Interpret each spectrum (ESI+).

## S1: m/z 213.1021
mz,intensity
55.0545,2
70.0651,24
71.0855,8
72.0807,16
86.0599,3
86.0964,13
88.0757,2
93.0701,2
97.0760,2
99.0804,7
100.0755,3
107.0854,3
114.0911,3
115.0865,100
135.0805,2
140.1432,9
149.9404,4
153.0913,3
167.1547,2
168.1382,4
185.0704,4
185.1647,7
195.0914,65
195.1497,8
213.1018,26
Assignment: Ion C13H13N2O+, likely [M+H]+ of C13H12N2O; structure open. Retention time: 155 s.

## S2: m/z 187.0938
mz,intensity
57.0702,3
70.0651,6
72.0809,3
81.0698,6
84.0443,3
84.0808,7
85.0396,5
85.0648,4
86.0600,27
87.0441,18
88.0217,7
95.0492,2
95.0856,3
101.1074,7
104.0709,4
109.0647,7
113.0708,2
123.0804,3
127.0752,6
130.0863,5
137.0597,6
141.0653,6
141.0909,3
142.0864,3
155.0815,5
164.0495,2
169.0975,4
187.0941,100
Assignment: Low-mass fragments fit 142.0864 C7H12NO2+, 141.0653 C6H9N2O2+, 113.0708 C5H9N2O+, 84.0808 C5H10N+, 70.0651 C4H8N+, 57.0702 C4H9+. Retention time: 29 s.

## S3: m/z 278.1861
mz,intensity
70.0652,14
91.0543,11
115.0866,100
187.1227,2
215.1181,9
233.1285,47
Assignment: Tentative formulas, best first: C15H24N3O2+ (100% of fragment height). If right, neutral C15H23N3O2, [M+H]+. Assuming C15H24N3O2+: assigned ions: 233.1285 C13H17N2O2+, 215.1181 C13H15N2O+, 115.0866 C5H11N2O+, 91.0543 C7H7+, 70.0652 C4H8N+. Precursor loses C2H7N to 233.1285. Retention time: 125 s.

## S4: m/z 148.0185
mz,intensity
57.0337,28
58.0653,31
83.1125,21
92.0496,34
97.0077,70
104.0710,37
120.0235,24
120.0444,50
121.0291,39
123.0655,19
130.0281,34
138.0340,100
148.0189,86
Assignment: Precursor loses CO to 120.0235. Low-mass fragments fit 57.0337 C3H5O+. Retention time: 125 s.

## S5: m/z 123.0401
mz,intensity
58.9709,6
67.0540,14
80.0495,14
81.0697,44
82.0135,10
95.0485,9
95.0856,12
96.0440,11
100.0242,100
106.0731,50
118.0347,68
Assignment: Likely magnesium adduct ion: MgC4H7N2O+. Retention time: 20 s.

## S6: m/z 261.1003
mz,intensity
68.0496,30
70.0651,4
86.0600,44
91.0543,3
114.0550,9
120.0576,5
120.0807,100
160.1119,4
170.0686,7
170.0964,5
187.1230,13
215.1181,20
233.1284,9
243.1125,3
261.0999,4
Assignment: Tentative formulas, best first: C10H18N2O4P+ (78% of fragment height). Precursor loses C2H8NO4P to 120.0807. Low-mass fragments fit 120.0807 C8H10N+, 114.0550 C5H8NO2+, 86.0600 C4H8NO+, 68.0496 C4H6N+. Retention time: 78 s.

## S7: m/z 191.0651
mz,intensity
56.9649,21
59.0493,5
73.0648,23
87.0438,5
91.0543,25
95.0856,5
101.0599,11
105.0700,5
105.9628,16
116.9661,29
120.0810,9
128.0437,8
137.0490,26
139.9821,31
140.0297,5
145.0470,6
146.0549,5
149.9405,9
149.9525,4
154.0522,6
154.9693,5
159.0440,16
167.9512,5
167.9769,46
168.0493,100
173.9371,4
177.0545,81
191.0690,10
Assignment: Low-mass fragments fit 91.0543 C7H7+, 59.0493 C3H7O+. Retention time: 84 s.

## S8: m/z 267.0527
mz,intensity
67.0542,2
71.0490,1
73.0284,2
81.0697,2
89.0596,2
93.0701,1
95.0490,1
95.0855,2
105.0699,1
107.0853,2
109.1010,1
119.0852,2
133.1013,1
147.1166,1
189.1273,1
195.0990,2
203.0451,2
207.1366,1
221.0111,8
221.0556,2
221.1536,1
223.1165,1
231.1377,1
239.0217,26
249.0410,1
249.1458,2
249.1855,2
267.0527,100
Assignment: Tentative formulas, best first: C12H12ClN2O3+ (68% of fragment height); C11H12N2O4P+ (72% of fragment height); C9H15O7S+ (67% of fragment height). Precursor loses C2H4 to 239.0217, C2H6O to 221.0111. Low-mass fragments fit 119.0852 C9H11+, 109.1010 C8H13+, 107.0853 C8H11+, 105.0699 C8H9+, 95.0855 C7H11+, 93.0701 C7H9+, 89.0596 C4H9O2+, 81.0697 C6H9+, 73.0284 C3H5O2+, 67.0542 C5H7+. Retention time: 190 s.

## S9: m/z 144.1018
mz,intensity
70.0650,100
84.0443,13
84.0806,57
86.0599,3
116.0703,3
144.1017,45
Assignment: Ion formula C7H14NO2+; adduct and structure open. This scan alone may not settle the call. Retention time: 18 s.
Annotated peaks: 144.1017 C7H14NO2+ precursor; 84.0806 C5H10N+ (C2H4O2 lost); 84.0443 C4H6NO+ (C3H8O lost); 70.0650 C4H8N+ (C3H6O2 lost)

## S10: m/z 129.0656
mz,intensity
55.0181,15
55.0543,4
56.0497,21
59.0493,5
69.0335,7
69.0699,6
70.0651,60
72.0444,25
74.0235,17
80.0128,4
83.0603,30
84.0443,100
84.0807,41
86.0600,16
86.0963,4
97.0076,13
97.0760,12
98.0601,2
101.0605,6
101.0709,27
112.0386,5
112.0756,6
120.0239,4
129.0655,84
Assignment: [M+H-H2O]+ of C5H10N2O3; probably Glutamine, NC(=O)CCC(N)C(=O)O or a near isomer. Class: Carboxylic acids and derivatives. Retention time: 23 s.
Structure candidates for C5H10N2O3 [M+H-H2O]+, most likely first: Glutamine, NC(=O)CCC(N)C(=O)O 0.41; other 0.59
Annotated peaks: 129.0655 C5H9N2O2+ precursor; 112.0386 C5H6NO2+ (NH3 lost); 101.0709 C4H9N2O+ (CO lost); 86.0600 C4H8NO+ (HNCO lost); 84.0443 C4H6NO+ (CH3NO lost); 83.0603 C4H7N2+ (CH2O2 lost); 74.0235 C2H4NO2+ (C3H5N lost); 72.0444 C3H6NO+ (C2H3NO lost); 70.0651 C4H8N+ (CHNO2 lost); 69.0335 C4H5O+ (CH4N2O lost); 59.0493 C3H7O+ (C2H2N2O lost); 56.0497 C3H6N+ (C2H3NO2 lost); 55.0181 C3H3O+ (C2H6N2O lost)

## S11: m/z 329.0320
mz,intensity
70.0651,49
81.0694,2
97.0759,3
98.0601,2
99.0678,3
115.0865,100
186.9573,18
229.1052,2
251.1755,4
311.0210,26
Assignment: Tentative formulas, best first: C11H11Cl2N6O2+ (90% of fragment height). Precursor loses H2O to 311.0210. Low-mass fragments fit 115.0865 C5H11N2O+, 70.0651 C4H8N+. Retention time: 173 s.

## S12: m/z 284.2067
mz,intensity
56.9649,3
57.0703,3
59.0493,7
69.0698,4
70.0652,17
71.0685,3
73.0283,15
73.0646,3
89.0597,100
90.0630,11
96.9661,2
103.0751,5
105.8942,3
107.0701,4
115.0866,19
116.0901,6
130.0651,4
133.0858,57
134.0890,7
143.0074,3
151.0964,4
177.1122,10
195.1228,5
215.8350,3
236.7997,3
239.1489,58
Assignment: Ion C12H30NO6+, likely [M+NH4]+ of C12H26O6; structure open. Class: Organooxygen compounds. Retention time: 104 s.
Structure candidates for C12H26O6 [M+NH4]+, most likely first: 3,6,9,12,15-Pentaoxaheptadecan-1-ol, CCOCCOCCOCCOCCOCCO 0.32; other 0.68
Annotated peaks: 239.1489 C10H23O6+ (C2H7N lost); 195.1228 C8H19O5+ (C4H11NO lost); 151.0964 C6H15O4+ (C6H15NO2 lost); 133.0858 C6H13O3+ (C6H17NO3 lost); 107.0701 C4H11O3+ (C8H19NO3 lost); 103.0751 C5H11O2+ (C7H19NO4 lost); 89.0597 C4H9O2+ (C8H21NO4 lost); 73.0283 C3H5O2+; 69.0698 C5H9+; 59.0493 C3H7O+

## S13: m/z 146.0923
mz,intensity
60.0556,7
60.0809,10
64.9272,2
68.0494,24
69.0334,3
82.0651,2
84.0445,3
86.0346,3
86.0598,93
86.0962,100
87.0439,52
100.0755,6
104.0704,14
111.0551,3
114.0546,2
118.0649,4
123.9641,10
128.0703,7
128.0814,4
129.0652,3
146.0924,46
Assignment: Ion formula C5H12N3O2+; adduct and structure open. Class: Carboxylic acids and derivatives. Retention time: 21 s.
Annotated peaks: 146.0924 C5H12N3O2+ precursor; 128.0814 C5H10N3O+ (H2O lost); 104.0704 C4H10NO2+ (CH2N2 lost); 87.0439 C4H7O2+ (CH5N3 lost); 86.0598 C4H8NO+ (CH4N2O lost); 68.0494 C4H6N+ (CH6N2O2 lost); 60.0809 C3H10N+ (C2H2N2O2 lost)

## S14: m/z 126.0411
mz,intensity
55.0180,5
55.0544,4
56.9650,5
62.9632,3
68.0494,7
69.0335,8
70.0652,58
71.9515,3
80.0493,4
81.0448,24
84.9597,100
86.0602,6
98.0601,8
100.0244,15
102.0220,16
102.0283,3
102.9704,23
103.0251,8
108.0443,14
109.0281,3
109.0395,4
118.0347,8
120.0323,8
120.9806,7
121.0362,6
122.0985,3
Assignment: Low-mass fragments fit 81.0448 C4H5N2+, 68.0494 C4H6N+. Retention time: 16 s.

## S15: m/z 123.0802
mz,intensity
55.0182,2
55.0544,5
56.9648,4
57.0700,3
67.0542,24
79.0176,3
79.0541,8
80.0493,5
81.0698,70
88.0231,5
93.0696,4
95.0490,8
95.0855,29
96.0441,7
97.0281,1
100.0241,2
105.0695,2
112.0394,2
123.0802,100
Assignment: Ion C8H11O+, likely [M+H]+ of C8H10O; structure open. Retention time: 173 s.
Annotated peaks: 123.0802 C8H11O+ precursor; 95.0855 C7H11+ (CO lost); 95.0490 C6H7O+ (C2H4 lost); 93.0696 C7H9+ (CH2O lost); 81.0698 C6H9+ (C2H2O lost); 79.0541 C6H7+ (C2H4O lost); 79.0176 C5H3O+ (C3H8 lost); 67.0542 C5H7+ (C3H4O lost); 57.0700 C4H9+ (C4H2O lost); 55.0544 C4H7+ (C4H4O lost)

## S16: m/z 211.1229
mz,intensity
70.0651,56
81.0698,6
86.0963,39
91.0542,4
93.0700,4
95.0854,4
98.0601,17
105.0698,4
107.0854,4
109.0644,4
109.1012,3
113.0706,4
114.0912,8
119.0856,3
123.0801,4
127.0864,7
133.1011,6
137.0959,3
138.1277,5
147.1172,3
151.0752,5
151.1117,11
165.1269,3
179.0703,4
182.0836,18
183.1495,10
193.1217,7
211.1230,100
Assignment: Ion C14H15N2+, likely [M+H]+ of C14H14N2; structure open. Retention time: 170 s.

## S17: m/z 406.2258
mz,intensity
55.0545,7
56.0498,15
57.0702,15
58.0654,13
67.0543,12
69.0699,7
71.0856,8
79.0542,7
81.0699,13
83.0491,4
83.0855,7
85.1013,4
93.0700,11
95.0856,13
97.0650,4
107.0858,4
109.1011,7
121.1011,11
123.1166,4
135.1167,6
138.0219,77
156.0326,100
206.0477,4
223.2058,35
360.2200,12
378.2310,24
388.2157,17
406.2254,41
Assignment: Tentative formulas, best first: C19H36NO6S+ (100% of fragment height); C22H33ClN3O2+ (100% of fragment height); C21H33N3O3P+ (100% of fragment height). If right, neutral C19H35NO6S, [M+H]+. Assuming C19H36NO6S+: main product ions: 388.2157 C19H34NO5S+, 378.2310 C18H36NO5S+, 360.2200 C18H34NO4S+, 223.2058 C15H27O+, 156.0326 C3H10NO4S+, 138.0219 C3H8NO3S+, 135.1167 C10H15+, 109.1011 C8H13+, 97.0650 C6H9O+, 95.0856 C7H11+, 93.0700 C7H9+, 83.0855 C6H11+, 83.0491 C5H7O+, 81.0699 C6H9+, 79.0542 C6H7+, 71.0856 C5H11+, 69.0699 C5H9+, 67.0543 C5H7+, 58.0654 C3H8N+, 57.0702 C4H9+, 56.0498 C3H6N+, 55.0545 C4H7+. Precursor loses H2O to 388.2157, CO to 378.2310, CH2O2 to 360.2200. Retention time: 224 s.

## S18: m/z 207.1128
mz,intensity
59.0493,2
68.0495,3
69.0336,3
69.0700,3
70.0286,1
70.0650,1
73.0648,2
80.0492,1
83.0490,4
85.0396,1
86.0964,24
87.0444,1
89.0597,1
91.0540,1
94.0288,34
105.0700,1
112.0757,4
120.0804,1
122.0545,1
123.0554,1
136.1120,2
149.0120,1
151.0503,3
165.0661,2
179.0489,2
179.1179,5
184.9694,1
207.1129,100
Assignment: Ion C11H15N2O2+, likely [M+H]+ of C11H14N2O2; structure open. Class: Carboxylic acids and derivatives. Retention time: 45 s.
Structure candidates for C11H14N2O2 [M+H]+, most likely first: CC(C)CC1NC(=O)c2cccn2C1=O 0.43; CCC(C)C1NC(=O)c2cccn2C1=O (in silico) 0.07; other 0.50
Annotated peaks: 207.1129 C11H15N2O2+ precursor; 179.1179 C10H15N2O+ (CO lost); 165.0661 C8H9N2O2+ (C3H6 lost); 151.0503 C7H7N2O2+ (C4H8 lost); 136.1120 C9H14N+ (C2HNO2 lost); 112.0757 C6H10NO+ (C5H5NO lost); 94.0288 C5H4NO+ (C6H11NO lost); 87.0444 C4H7O2+ (C7H8N2 lost); 86.0964 C5H12N+ (C6H3NO2 lost); 83.0490 C5H7O+ (C6H8N2O lost); 73.0648 C4H9O+ (C7H6N2O lost); 69.0700 C5H9+ (C6H6N2O2 lost); 69.0336 C4H5O+ (C7H10N2O lost); 68.0495 C4H6N+ (C7H9NO2 lost); 59.0493 C3H7O+ (C8H8N2O lost)

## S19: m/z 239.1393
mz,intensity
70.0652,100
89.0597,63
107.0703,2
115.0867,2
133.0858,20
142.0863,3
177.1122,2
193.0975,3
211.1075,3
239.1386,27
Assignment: Best ion formula, uncertain: C12H19N2O3+. Retention time: 30 s.
Annotated peaks: 239.1386 C12H19N2O3+ precursor; 70.0652 C4H8N+ (C8H11NO3 lost)

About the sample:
Source given for the study: community of bacterial strains
Mass spectrometer: Q Exactive Plus
Method: Q Exactive Plus, C18, positive mode
Medium: marine broth
Extract: ethyl acetate
Material: bacterial culture ethyl acetate extract
Setting: sponge outer cup
Study: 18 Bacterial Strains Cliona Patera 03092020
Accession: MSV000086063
